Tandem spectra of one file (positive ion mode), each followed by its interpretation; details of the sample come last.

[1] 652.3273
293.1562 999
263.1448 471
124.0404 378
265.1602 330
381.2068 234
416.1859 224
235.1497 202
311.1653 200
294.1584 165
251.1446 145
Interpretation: Ranked ion formulas (unconfirmed): C40H46NO7+ (97% of fragment height). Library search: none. tR 288 s.

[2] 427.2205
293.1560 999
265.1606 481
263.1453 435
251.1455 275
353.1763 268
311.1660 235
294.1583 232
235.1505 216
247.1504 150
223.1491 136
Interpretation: Reads as calcium adduct ion (CaC17H39O9+). tR 269 s.

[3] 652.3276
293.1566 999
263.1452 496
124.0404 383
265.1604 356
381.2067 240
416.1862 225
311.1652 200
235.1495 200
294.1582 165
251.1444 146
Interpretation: Ranked ion formulas (unconfirmed): C40H46NO7+ (100% of fragment height). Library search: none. tR 289 s.

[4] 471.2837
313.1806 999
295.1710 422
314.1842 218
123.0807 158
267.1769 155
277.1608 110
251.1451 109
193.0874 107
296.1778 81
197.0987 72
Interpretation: Ranked ion formulas (unconfirmed): C27H39N2O5+ (96% of fragment height). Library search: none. tR 273 s.

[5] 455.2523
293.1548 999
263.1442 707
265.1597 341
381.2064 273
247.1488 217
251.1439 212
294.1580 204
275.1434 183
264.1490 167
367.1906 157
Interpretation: Ranked ion formulas (unconfirmed): C26H35N2O5+ (100% of fragment height). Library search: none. tR 283 s.

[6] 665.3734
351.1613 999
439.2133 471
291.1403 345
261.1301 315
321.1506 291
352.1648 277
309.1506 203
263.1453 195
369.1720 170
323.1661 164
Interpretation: Formula: undetermined. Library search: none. tR 254 s.

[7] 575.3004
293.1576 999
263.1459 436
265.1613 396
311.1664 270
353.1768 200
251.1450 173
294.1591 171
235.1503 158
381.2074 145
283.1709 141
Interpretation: Ranked ion formulas (unconfirmed): C35H43O7+ (97% of fragment height). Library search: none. tR 280 s.

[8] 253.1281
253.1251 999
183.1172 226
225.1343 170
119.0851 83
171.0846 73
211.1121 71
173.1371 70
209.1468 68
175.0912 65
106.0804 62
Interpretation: Precursor loses CO to 225.1343. Formula: undetermined. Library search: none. tR 260 s.

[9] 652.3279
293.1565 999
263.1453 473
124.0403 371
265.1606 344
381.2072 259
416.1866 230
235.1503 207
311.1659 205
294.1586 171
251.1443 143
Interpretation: Ranked ion formulas (unconfirmed): C40H46NO7+ (97% of fragment height). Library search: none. tR 292 s.

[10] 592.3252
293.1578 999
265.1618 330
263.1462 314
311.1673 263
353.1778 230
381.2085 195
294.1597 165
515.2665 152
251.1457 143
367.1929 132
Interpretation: Ranked ion formulas (unconfirmed): C28H51NO10P+ (100% of fragment height). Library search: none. tR 268 s.

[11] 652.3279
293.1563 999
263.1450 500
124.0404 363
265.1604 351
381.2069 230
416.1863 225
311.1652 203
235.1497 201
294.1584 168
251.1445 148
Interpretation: Ranked ion formulas (unconfirmed): C40H46NO7+ (100% of fragment height). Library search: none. tR 292 s.

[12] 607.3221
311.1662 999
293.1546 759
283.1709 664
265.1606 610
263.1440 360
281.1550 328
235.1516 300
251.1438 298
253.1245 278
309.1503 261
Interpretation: Ranked ion formulas (unconfirmed): C36H47O8+ (96% of fragment height). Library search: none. tR 237 s.

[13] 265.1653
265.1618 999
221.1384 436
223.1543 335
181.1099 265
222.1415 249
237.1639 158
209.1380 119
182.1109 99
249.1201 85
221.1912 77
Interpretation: Precursor loses C2H2O to 223.1543. Ranked ion formulas (unconfirmed): C13H21N4O2+ (50% of fragment height). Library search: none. tR 224 s.

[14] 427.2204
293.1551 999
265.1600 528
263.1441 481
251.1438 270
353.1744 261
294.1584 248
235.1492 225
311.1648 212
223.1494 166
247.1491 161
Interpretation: Reads as calcium adduct ion (CaC17H39O9+). tR 283 s.

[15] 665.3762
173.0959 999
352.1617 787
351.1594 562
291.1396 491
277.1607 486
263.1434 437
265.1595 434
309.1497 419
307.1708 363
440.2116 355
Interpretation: Formula: undetermined. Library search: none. tR 237 s.

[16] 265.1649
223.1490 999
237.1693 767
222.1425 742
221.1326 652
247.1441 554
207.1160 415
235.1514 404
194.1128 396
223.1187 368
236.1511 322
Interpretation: Precursor loses CO to 237.1693, C3H6 to 223.1187. Formula: undetermined. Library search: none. tR 290 s.

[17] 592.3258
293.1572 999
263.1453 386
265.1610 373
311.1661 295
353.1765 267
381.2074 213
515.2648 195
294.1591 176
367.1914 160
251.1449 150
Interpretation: Ranked ion formulas (unconfirmed): C28H51NO10P+ (100% of fragment height); C35H46NO7+ (100% of fragment height). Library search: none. tR 286 s.

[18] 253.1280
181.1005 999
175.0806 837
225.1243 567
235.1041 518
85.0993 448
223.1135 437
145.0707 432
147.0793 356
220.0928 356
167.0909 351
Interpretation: Precursor loses C6H6 to 175.0806. Fragments with one fitting formula: 85.0993 C6H13+. Formula: undetermined. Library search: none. tR 242 s.

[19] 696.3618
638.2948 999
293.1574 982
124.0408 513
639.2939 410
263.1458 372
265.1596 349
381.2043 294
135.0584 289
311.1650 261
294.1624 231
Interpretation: Ranked ion formulas (unconfirmed): C35H54NO13+ (95% of fragment height). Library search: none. tR 229 s.

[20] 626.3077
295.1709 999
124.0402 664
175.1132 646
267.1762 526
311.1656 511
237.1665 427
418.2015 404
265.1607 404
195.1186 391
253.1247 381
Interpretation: Ranked ion formulas (unconfirmed): C31H49NO10P+ (100% of fragment height). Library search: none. tR 231 s.

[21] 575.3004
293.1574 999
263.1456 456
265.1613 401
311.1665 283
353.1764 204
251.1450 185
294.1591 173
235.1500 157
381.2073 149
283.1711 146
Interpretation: Ranked ion formulas (unconfirmed): C35H43O7+ (93% of fragment height). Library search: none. tR 281 s.

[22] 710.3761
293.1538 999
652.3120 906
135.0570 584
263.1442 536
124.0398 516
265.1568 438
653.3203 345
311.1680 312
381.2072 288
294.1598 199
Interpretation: Tentative composition C36H56NO13+. tR 291 s.
Peak assignments: 653.3203 C33H49O13+ (C3H7N lost); 311.1680 C13H27O8+; 293.1538 C20H21O2+; 265.1568 C19H21O+; 263.1442 C19H19O+

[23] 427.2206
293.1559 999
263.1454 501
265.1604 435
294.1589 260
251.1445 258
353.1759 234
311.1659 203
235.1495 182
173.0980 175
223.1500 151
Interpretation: Reads as calcium adduct ion (CaC17H39O9+). tR 229 s.

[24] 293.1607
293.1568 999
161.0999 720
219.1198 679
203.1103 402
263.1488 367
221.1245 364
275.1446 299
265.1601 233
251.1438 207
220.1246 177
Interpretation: Precursor loses CH2O to 263.1488. Formula: undetermined. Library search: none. tR 216 s.

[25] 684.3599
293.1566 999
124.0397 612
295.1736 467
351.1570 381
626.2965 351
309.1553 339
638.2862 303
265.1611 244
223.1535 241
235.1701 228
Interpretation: Ranked ion formulas (unconfirmed): C34H54NO13+ (96% of fragment height). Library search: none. tR 221 s.

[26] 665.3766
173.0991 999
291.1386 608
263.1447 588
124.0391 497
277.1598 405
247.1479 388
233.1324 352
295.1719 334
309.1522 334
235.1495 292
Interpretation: Formula: undetermined. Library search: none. tR 238 s.

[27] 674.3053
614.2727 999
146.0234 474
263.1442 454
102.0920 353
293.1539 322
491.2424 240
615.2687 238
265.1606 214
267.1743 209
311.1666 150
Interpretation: Formula: undetermined. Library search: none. tR 276 s.

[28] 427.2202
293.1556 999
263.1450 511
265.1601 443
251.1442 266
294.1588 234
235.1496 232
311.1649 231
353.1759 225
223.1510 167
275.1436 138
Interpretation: Reads as calcium adduct ion (CaC17H39O9+). tR 267 s.

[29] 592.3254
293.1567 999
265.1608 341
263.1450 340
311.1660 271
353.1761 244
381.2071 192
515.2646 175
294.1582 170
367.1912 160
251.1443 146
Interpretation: Ranked ion formulas (unconfirmed): C35H46NO7+ (100% of fragment height); C28H51NO10P+ (100% of fragment height). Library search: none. tR 287 s.

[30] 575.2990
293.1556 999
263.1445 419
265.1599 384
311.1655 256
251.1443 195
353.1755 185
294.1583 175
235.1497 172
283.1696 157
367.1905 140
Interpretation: Ranked ion formulas (unconfirmed): C35H43O7+ (97% of fragment height). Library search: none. tR 289 s.

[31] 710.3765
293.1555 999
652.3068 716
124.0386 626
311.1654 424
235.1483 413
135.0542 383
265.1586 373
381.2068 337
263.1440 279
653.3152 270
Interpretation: Ranked ion formulas (unconfirmed): C36H56NO13+ (96% of fragment height); C33H60NO13S+ (100% of fragment height). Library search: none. tR 290 s.

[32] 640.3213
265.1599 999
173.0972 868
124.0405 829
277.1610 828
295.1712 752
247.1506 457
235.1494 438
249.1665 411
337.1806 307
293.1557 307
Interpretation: Ranked ion formulas (unconfirmed): C32H51NO10P+ (100% of fragment height). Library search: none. tR 252 s.

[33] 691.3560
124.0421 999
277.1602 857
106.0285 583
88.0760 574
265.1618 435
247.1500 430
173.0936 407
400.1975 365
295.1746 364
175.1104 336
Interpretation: Fragments with one fitting formula: 88.0760 C4H10NO+. Formula: undetermined. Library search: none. tR 217 s.

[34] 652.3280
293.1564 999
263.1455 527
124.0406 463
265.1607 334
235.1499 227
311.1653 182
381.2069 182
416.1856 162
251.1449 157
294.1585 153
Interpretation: Ranked ion formulas (unconfirmed): C40H46NO7+ (96% of fragment height). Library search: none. tR 291 s.

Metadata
Source: Euphorbia myrsinites
Instrument: Maxis II q-TOF
Preparation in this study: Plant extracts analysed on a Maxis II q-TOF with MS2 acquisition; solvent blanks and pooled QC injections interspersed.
Material: stem
Study: Various plant parts
